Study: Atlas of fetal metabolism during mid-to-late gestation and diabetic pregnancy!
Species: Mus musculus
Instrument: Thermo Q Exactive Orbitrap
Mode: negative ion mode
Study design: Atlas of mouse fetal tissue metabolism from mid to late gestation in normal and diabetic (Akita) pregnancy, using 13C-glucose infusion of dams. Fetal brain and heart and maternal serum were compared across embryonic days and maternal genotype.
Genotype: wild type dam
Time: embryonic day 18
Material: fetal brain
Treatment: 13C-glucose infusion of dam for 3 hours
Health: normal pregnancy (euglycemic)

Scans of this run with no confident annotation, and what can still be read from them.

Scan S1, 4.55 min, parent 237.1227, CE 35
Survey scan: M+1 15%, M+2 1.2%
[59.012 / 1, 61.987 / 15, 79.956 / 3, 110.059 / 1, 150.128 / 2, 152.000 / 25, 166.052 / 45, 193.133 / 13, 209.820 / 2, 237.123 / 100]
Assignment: Ion formula probably C12H17N2O3-. This scan alone may not settle the call.

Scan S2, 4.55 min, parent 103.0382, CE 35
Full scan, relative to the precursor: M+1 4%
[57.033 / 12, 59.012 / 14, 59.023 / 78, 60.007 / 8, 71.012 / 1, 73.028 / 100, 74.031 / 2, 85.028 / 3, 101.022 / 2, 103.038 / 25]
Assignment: Losses from the precursor: CH2O to 73.028, CH2O2 to 57.033. Formula: undetermined. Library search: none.

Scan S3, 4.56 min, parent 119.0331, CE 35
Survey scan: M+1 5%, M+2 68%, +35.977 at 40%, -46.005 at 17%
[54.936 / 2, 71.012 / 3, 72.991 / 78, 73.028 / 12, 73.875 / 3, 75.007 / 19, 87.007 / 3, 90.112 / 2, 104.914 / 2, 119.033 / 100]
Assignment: Losses from the precursor: CH2O2 to 73.028, C2H6O to 72.991. Formula: undetermined. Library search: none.

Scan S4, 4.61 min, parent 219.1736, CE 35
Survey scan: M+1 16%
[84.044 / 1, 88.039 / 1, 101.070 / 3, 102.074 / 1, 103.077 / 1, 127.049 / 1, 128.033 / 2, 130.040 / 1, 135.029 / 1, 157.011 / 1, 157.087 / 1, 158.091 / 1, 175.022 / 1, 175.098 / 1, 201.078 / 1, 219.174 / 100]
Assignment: Ion formula probably C15H23O-. This scan alone may not settle the call.

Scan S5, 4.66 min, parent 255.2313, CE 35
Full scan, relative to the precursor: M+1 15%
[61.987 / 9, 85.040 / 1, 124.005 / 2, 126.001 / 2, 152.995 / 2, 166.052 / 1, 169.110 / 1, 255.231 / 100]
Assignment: Ion formula probably C16H31O2-.

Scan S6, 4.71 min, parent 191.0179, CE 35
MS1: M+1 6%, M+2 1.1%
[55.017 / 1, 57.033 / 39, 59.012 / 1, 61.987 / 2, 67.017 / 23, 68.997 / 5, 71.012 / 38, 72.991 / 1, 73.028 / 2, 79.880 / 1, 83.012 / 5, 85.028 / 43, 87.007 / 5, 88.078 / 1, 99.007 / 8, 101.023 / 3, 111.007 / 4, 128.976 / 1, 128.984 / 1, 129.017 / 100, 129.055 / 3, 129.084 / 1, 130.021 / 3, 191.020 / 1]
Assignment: Composition C6H7O7-; not identified further. Much of the strong signal is not assigned to this ion.

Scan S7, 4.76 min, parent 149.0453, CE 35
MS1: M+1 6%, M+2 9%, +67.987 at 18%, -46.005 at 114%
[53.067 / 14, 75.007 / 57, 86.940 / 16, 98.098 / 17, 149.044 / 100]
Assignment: Ion formula probably C5H9O5-.

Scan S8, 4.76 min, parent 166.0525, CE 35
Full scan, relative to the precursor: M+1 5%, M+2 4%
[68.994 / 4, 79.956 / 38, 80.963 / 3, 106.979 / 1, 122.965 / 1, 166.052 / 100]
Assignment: Likely inorganic or metal-containing ion. This scan alone may not settle the call.

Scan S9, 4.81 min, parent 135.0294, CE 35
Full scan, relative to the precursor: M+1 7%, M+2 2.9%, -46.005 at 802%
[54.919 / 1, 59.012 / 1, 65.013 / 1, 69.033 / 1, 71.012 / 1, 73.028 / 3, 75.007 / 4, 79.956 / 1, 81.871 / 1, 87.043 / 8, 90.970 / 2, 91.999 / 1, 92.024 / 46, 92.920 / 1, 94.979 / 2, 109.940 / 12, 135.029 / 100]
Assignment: Ion formula probably C4H7O5-. This ion alone may not settle the call.

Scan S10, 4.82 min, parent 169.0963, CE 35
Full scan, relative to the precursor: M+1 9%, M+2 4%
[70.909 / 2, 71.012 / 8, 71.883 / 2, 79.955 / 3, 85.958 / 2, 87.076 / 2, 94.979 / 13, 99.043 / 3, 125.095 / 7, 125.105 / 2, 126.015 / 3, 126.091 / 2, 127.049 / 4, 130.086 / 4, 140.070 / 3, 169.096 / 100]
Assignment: Losses from the precursor: C3H6 to 127.049, HNCO to 126.091. Formula: undetermined. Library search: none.

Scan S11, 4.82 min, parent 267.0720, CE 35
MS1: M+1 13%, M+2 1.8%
[61.987 / 2, 134.985 / 1, 135.029 / 100 C4H7O5- (loss of C6H4N4), 135.068 / 1, 267.072 / 17 C10H11N4O5- precursor]
Assignment: [M-H]- of C10H12N4O5, probably Inosine, O=c1nc[nH]c2c1ncn2C1OC(CO)C(O)C1O.
Chance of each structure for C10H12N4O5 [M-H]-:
74% Inosine, O=c1nc[nH]c2c1ncn2C1OC(CO)C(O)C1O
6% Allopurinol riboside, OCC1OC(n2ncc3c(O)ncnc32)C(O)C1O
20% other

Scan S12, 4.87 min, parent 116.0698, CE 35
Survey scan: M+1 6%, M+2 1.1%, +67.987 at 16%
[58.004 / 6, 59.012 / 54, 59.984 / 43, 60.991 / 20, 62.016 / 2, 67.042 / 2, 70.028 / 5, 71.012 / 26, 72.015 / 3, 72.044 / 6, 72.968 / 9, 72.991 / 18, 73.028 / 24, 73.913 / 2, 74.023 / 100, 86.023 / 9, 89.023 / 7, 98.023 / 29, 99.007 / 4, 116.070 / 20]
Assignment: Losses from the precursor: C3H6 to 74.023, C2H7N to 71.012. Formula: undetermined. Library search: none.

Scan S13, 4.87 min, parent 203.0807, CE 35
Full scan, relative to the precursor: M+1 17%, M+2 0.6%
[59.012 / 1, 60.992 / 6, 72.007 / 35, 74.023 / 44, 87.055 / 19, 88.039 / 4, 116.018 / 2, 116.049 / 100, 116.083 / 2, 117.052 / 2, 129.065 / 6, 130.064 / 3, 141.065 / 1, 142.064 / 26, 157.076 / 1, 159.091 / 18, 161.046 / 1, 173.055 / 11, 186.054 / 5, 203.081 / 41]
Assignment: Ion formula probably C11H11N2O2-. The call may need more than this one scan. Much of the strong signal is not assigned to this ion.

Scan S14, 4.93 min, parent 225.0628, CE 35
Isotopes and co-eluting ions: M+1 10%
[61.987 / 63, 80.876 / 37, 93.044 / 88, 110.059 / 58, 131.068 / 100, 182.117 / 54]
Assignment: Composition C11H10N2NaO2-; not identified further. This ion alone may not settle the call. Much of the strong signal is not assigned to this ion.

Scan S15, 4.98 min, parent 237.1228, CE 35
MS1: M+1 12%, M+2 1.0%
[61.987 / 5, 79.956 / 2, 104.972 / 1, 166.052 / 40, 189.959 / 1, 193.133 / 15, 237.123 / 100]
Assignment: Ion formula probably C12H17N2O3-. This scan alone may not settle the call.

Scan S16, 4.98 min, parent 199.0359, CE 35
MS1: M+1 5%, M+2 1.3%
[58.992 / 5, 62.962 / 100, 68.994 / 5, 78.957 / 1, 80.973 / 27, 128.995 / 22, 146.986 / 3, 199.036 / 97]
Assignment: Ion formula probably C5H12O6P-. Much of the strong signal is not assigned to this ion.
